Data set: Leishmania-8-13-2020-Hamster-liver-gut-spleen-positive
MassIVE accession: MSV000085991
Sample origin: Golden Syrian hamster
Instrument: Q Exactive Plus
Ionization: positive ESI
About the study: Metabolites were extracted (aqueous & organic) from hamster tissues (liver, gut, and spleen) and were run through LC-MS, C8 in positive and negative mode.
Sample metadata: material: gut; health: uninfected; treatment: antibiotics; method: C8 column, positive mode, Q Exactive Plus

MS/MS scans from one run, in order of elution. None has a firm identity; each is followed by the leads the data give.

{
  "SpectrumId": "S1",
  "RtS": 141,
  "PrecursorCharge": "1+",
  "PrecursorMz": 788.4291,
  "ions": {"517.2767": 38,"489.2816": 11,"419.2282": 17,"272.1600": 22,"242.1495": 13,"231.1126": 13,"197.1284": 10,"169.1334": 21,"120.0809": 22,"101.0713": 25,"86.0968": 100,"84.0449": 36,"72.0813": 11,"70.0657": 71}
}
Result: C37H58N9O10+; most likely C37H57N9O10 as [M+H]+. No structure assigned. Confidence 0.80.
Peak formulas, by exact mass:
m/z 70.0657 C4H8N+
m/z 72.0813 C4H10N+
m/z 84.0449 C4H6NO+
m/z 86.0968 C5H12N+
m/z 101.0713 C4H9N2O+
m/z 120.0809 C8H10N+
m/z 169.1334 C9H17N2O+
m/z 197.1284 C10H17N2O2+
m/z 231.1126 C13H15N2O2+

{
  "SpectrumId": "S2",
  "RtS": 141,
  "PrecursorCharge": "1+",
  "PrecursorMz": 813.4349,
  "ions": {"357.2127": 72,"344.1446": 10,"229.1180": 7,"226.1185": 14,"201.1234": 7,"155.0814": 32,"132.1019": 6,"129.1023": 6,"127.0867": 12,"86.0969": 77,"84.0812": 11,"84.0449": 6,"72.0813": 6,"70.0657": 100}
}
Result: Ion formula probably C36H61N8O13+. Confidence 0.59.
Peak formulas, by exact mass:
m/z 70.0657 C4H8N+
m/z 72.0813 C4H10N+
m/z 84.0449 C4H6NO+
m/z 84.0812 C5H10N+
m/z 86.0969 C5H12N+
m/z 127.0867 C6H11N2O+
m/z 129.1023 C6H13N2O+
m/z 132.1019 C6H14NO2+
m/z 155.0814 C7H11N2O2+
m/z 201.1234 C9H17N2O3+
m/z 226.1185 C10H16N3O3+
m/z 229.1180 C10H17N2O4+

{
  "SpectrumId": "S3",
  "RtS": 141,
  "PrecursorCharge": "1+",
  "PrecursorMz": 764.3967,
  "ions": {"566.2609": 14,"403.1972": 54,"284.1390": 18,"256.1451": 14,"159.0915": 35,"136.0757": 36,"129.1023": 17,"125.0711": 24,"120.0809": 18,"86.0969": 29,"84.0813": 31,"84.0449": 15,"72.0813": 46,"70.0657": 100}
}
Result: [M+H]+ of C39H53N7O9; probably CC(C)C(N)C(=O)NC(C(=O)NC(Cc1ccc(O)cc1)C(=O)N1CCCC1C(=O)NC(Cc1c[nH]c2ccccc12)C(=O)NC(C(=O)O)C(C)O)C(C)C or a near isomer. Confidence 0.75.
Chance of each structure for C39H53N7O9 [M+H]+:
0.75 CC(C)C(N)C(=O)NC(C(=O)NC(Cc1ccc(O)cc1)C(=O)N1CCCC1C(=O)NC(Cc1c[nH]c2ccccc12)C(=O)NC(C(=O)O)C(C)O)C(C)C
0.25 not listed
Peak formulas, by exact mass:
m/z 70.0657 C4H8N+
m/z 72.0813 C4H10N+
m/z 84.0449 C4H6NO+
m/z 84.0813 C5H10N+
m/z 86.0969 C5H12N+
m/z 120.0809 C8H10N+
m/z 125.0711 C6H9N2O+
m/z 129.1023 C6H13N2O+
m/z 136.0757 C8H10NO+
m/z 159.0915 C10H11N2+
m/z 256.1451 C15H18N3O+

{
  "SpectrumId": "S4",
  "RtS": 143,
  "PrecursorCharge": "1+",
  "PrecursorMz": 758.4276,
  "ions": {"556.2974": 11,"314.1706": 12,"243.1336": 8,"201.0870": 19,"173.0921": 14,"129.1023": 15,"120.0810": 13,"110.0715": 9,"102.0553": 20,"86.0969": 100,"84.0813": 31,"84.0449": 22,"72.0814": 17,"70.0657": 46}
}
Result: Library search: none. No formula scored well. By mass alone: 173.0921 C7H13N2O3+, 120.0810 C8H10N+, 110.0715 C5H8N3+, 102.0553 C4H8NO2+, 86.0969 C5H12N+, 84.0813 C5H10N+, 84.0449 C4H6NO+, 72.0814 C4H10N+, 70.0657 C4H8N+. Commonly read as 86.0969 (leucine or isoleucine immonium), 84.0813 (lysine or pipecolate immonium), 84.0449 (glutamate or glutamine fragment), though other structures fit.

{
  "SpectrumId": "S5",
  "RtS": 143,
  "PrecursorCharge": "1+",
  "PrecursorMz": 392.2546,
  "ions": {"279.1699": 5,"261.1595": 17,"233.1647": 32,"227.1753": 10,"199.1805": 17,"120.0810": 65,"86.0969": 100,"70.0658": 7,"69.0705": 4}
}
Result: [M+H]+ of C21H33N3O4; a weak lead is Leu-Ile-Phe, CCC(C)C(NC(=O)C(N)CC(C)C)C(=O)NC(Cc1ccccc1)C(=O)O or something close to it. Confidence 0.52.
Chance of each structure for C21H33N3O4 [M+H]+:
0.14 Leu-Leu-Phe, CC(C)CC(N)C(=O)NC(CC(C)C)C(=O)NC(Cc1ccccc1)C(=O)O
0.05 Ile-Leu-Phe, CCC(C)C(N)C(=O)NC(CC(C)C)C(=O)NC(Cc1ccccc1)C(=O)O
0.04 Ile-Ile-Phe, CCC(C)C(N)C(=O)NC(C(=O)NC(Cc1ccccc1)C(=O)O)C(C)CC
0.03 Leu-Ile-Phe, CCC(C)C(NC(=O)C(N)CC(C)C)C(=O)NC(Cc1ccccc1)C(=O)O
0.74 not listed
Peak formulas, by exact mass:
m/z 69.0705 C5H9+
m/z 70.0658 C4H8N+
m/z 86.0969 C5H12N+
m/z 120.0810 C8H10N+
m/z 199.1805 C11H23N2O+
m/z 227.1753 C12H23N2O2+
m/z 233.1647 C14H21N2O+
m/z 261.1595 C15H21N2O2+
m/z 279.1699 C15H23N2O3+

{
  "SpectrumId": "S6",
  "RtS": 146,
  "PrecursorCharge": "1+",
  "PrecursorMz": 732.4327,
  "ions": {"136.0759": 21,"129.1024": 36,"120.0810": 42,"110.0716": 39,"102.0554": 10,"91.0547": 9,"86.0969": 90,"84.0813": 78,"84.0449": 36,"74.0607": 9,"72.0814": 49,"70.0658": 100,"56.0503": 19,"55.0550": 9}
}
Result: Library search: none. No formula scored well. By mass alone: 120.0810 C8H10N+, 102.0554 C4H8NO2+, 91.0547 C7H7+, 86.0969 C5H12N+, 84.0813 C5H10N+, 84.0449 C4H6NO+, 74.0607 C3H8NO+, 72.0814 C4H10N+, 70.0658 C4H8N+, 56.0503 C3H6N+, 55.0550 C4H7+. Commonly read as 120.0810 (phenylalanine immonium), 86.0969 (leucine or isoleucine immonium), 84.0813 (lysine or pipecolate immonium), though other structures fit.

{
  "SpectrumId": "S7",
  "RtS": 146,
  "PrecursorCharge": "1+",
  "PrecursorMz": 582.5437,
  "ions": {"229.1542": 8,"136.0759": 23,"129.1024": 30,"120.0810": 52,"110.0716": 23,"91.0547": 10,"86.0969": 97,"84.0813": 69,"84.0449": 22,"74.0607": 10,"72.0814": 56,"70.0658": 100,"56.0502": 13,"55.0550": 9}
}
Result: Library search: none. Ranked ion formulas (unconfirmed): C36H72NO4+ 0.82. Assuming C36H72NO4+: peaks explained: 91.0547 C7H7+, 55.0550 C4H7+.

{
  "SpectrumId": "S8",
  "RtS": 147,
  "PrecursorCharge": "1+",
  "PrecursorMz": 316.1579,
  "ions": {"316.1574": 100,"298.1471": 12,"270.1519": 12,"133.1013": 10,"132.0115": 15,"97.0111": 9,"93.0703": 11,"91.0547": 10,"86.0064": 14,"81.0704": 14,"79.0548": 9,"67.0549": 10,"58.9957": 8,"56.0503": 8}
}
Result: C15H26NO4S+; most likely C15H25NO4S as [M+H]+. No structure assigned. Confidence 0.78.
Chance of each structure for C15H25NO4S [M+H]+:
0.11 O=C(O)CCCCCCC=CCCC1NC(C(=O)O)CS1 (in silico)
0.89 not listed
Peak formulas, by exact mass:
m/z 56.0503 C3H6N+
m/z 58.9957 C2H3S+
m/z 67.0549 C5H7+
m/z 79.0548 C6H7+
m/z 81.0704 C6H9+
m/z 86.0064 C3H4NS+
m/z 91.0547 C7H7+
m/z 93.0703 C7H9+
m/z 97.0111 C5H5S+
m/z 132.0115 C4H6NO2S+
m/z 133.1013 C10H13+
m/z 270.1519 C14H24NO2S+ (CH2O2 lost)
m/z 298.1471 C15H24NO3S+ (H2O lost)
m/z 316.1574 C15H26NO4S+ precursor
